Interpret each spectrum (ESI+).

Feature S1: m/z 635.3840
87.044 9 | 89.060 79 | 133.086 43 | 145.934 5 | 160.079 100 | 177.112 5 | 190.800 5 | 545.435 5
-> Tentative composition C28H59O15+. It comes off at 4.4 min.
Annotated peaks: 177.112 C8H17O4+; 89.060 C4H9O2+; 87.044 C4H7O2+

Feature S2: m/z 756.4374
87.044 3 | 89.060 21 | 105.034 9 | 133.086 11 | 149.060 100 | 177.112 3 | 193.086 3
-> Tentative composition C33H67NNaO16+. Another ion of the same compound would help confirm this. It comes off at 4.4 min.
Annotated peaks: 149.060 C9H9O2+; 105.034 C7H5O+; 89.060 C4H9O2+

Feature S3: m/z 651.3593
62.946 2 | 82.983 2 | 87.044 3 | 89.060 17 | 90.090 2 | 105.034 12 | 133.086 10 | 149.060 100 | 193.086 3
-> Tentative composition C31H55O14+. It comes off at 4.3 min.
Annotated peaks: 149.060 C9H9O2+; 105.034 C7H5O+; 89.060 C4H9O2+
Possible structures for C31H54O14 [M+H]+ (probability): O=C(OCCOCCOCCOCCOCCOCCOCCOCCOCCOCCOCCOCCO)c1ccccc1 (0.17); other (0.83)

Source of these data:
Source given for the study: environmental samples
Acquired on: Q Exactive
Method: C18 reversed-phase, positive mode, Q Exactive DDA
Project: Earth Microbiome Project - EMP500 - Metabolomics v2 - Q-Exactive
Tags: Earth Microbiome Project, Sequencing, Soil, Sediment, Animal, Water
